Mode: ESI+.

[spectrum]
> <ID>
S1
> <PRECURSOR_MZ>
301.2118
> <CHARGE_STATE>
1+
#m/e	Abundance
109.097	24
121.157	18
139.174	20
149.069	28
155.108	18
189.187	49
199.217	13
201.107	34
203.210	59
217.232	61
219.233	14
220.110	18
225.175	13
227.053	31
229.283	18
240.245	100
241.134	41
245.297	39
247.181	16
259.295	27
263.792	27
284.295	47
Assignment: Mass differences fit 3 H2O to 247.181. Low-mass fragments fit 155.108 C9H15O2+. tR 24.7 min.

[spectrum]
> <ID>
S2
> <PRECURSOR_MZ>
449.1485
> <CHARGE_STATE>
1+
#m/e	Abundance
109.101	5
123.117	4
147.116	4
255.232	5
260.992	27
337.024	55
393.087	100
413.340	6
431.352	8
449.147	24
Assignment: Mass differences fit C4H8 to 393.087. Low-mass fragments fit 109.101 C8H13+. tR 21.1 min.

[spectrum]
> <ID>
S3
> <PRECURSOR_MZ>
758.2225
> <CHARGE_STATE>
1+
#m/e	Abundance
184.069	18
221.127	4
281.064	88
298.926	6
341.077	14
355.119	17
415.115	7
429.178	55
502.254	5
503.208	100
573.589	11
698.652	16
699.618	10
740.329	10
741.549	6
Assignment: Likely siloxane background ion. This scan alone may not settle the call. tR 42.0 min.

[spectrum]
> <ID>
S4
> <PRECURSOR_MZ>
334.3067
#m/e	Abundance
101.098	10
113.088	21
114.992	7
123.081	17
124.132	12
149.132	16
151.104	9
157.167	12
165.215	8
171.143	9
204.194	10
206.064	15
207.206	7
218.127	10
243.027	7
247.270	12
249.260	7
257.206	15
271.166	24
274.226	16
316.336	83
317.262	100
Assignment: Unknown. tR 35.3 min.

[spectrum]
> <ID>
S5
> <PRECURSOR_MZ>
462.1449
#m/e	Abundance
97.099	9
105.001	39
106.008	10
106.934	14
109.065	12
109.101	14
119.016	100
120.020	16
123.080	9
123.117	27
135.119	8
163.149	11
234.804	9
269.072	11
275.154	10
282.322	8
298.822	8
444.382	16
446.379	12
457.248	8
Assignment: Low-mass fragments fit 163.149 C12H19+, 123.117 C9H15+, 109.101 C8H13+. tR 35.6 min.

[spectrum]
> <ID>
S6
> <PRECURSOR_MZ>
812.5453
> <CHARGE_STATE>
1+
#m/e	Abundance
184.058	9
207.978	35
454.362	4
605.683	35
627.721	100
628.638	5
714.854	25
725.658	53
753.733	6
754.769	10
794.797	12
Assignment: Ion formula probably C44H79NO10P+. Much of the strong signal is not assigned to this ion. tR 41.4 min.

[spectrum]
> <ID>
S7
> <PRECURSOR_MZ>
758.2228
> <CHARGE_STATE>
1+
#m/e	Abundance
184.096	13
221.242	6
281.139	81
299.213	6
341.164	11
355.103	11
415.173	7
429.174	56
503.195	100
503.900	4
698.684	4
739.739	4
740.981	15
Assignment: Likely siloxane background ion. This scan alone may not settle the call. tR 27.8 min.

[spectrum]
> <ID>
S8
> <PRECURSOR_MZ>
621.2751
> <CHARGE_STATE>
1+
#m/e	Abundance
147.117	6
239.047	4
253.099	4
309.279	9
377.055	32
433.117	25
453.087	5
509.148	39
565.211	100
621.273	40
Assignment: Mass differences fit C4H8 to 565.211. Low-mass fragments fit 147.117 C11H15+. tR 21.8 min.

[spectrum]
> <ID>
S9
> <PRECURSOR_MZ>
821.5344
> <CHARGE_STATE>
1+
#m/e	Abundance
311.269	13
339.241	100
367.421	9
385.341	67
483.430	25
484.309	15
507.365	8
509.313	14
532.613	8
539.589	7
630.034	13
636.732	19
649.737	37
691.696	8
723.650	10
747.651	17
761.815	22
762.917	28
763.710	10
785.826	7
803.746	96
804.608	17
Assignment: Composition C46H78O10P+; not identified further. This scan alone may not settle the call. Much of the strong signal is not assigned to this ion. tR 42.9 min.

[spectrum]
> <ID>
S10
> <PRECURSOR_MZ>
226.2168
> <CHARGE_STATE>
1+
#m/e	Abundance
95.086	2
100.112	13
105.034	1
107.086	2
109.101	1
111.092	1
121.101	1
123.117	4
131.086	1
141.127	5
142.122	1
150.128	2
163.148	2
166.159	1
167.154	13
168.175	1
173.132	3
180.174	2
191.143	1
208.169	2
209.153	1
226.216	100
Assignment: Mass differences fit C2H6O to 180.174. Low-mass fragments fit 168.175 C11H22N+, 167.154 C10H19N2+, 166.159 C11H20N+, 123.117 C9H15+, 109.101 C8H13+, 100.112 C6H14N+, 95.086 C7H11+. tR 27.9 min.

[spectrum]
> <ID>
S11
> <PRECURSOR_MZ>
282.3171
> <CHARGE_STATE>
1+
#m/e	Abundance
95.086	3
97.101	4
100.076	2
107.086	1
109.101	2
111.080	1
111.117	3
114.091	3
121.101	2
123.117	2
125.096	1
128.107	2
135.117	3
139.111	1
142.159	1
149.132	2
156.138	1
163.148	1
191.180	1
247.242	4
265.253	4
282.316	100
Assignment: Low-mass fragments fit 142.159 C9H20N+, 111.117 C8H15+, 97.101 C7H13+. tR 47.1 min.

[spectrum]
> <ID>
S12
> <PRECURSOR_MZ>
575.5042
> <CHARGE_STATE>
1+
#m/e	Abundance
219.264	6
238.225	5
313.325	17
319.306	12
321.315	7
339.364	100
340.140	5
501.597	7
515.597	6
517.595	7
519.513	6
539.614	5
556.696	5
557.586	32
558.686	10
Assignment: Ion formula probably C37H67O4+. tR 46.2 min.
Fragment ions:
  519.513 = C35H67O2+ (loss of C2O2)
  339.364 = C23H47O+
  321.315 = C22H41O+

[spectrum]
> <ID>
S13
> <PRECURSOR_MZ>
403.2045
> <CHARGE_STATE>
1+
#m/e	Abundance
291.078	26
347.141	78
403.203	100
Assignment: Ion formula probably C23H32O4P+. tR 27.0 min.
Ranked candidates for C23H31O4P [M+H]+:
  Cc1cc2c(c(C(C)(C)C)c1)OP(=O)(O)Oc1c(cc(C)cc1C(C)(C)C)C2 (0.16)
  other (0.84)
Fragment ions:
  403.203 = precursor
  347.141 = C19H24O4P+ (loss of C4H8)
  291.078 = C15H16O4P+

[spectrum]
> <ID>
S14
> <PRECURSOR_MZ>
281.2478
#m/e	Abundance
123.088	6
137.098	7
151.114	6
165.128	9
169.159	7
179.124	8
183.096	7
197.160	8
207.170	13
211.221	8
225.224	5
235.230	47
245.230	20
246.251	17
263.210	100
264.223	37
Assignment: Composition C18H33O2+; not identified further. This scan alone may not settle the call. Much of the strong signal is not assigned to this ion. tR 21.9 min.

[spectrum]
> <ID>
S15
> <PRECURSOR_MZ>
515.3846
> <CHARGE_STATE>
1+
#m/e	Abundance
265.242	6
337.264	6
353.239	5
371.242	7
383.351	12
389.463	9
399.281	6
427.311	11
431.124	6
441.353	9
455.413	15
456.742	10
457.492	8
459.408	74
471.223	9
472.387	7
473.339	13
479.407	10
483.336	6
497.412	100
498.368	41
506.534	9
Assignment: Mass differences fit HCl to 479.407, C3H6 to 473.339. tR 29.1 min.

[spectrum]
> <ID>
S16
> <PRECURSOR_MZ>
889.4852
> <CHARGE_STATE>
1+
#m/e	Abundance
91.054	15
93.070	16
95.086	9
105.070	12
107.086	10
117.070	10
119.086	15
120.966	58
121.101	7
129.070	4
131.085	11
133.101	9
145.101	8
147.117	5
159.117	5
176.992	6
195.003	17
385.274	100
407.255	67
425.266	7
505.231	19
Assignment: Low-mass fragments fit 145.101 C11H13+, 133.101 C10H13+, 131.085 C10H11+, 121.101 C9H13+, 119.086 C9H11+, 117.070 C9H9+, 107.086 C8H11+, 105.070 C8H9+, 95.086 C7H11+, 93.070 C7H9+, 91.054 C7H7+. tR 35.7 min.

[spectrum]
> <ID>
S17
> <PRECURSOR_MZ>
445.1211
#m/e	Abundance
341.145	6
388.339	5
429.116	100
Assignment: Likely siloxane background ion. This scan alone may not settle the call. tR 39.9 min.

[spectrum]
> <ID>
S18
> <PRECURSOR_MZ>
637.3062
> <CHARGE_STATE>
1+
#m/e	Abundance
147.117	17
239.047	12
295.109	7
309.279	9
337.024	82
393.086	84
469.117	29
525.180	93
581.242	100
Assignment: Ion formula probably C33H51O8P2+. tR 26.3 min.
Ranked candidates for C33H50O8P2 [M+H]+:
  CC(C)(C)c1ccc(OP2(=O)OCC3(CO2)COP(=O)(Oc2ccc(C(C)(C)C)cc2C(C)(C)C)OC3)c(C(C)(C)C)c1 (0.28)
  other (0.72)
Fragment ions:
  581.242 = C29H43O8P2+ (loss of C4H8)
  525.180 = C25H35O8P2+
  469.117 = C21H27O8P2+
  393.086 = C15H23O8P2+
  309.279 = C20H37O2+
  239.047 = C11H12O4P+
  147.117 = C11H15+

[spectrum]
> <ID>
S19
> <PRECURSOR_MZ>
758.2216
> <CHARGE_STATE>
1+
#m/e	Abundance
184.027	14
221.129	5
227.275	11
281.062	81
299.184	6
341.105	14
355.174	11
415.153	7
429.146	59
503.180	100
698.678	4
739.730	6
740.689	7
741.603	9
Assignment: Likely siloxane background ion. This scan alone may not settle the call. tR 29.4 min.

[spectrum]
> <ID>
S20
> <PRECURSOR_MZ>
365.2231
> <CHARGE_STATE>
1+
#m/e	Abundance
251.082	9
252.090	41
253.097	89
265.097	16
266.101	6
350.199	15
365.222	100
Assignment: [M+H]+ of C23H28N2O2; a weak lead is 1-(methylamino)-4-(octylamino)anthracene-9,10-dione, CCCCCCCCNc1ccc(NC)c2c1C(=O)c1ccccc1C2=O or something close to it. Class: Anthracenes. tR 24.8 min.
Ranked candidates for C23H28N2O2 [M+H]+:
  1-(methylamino)-4-(octylamino)anthracene-9,10-dione, CCCCCCCCNc1ccc(NC)c2c1C(=O)c1ccccc1C2=O (0.40)
  1-(2-ethylhexylamino)-4-(methylamino)anthracene-9,10-dione, CCCCC(CC)CNc1ccc(NC)c2c1C(=O)c1ccccc1C2=O (0.03)
  other (0.57)
Fragment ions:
  365.222 = precursor
  265.097 = C16H13N2O2+
  253.097 = C15H13N2O2+
  251.082 = C15H11N2O2+

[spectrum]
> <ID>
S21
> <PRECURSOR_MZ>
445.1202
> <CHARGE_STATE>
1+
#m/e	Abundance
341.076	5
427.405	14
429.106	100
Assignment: Ion formula probably C22H27ClNaO4S+. This ion alone may not settle the call. Much of the strong signal is not assigned to this ion. tR 34.1 min.

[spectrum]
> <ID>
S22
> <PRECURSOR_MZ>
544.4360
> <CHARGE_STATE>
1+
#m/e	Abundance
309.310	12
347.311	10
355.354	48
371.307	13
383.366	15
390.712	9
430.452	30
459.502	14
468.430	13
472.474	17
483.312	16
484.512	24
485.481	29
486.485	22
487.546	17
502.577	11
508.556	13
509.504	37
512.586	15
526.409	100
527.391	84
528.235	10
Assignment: Ion formula probably C34H58NO4+. Much of the strong signal is not assigned to this ion. tR 29.3 min.

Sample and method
Species: Homo sapiens
MS platform: LTQ Orbitrap Velos
Sample metadata: method: lipidomics LC-MS/MS, HSST3 column, positive mode; time: 48 h; material: primary lung fibroblasts; treatment: icMERS-CoV infection
Dataset: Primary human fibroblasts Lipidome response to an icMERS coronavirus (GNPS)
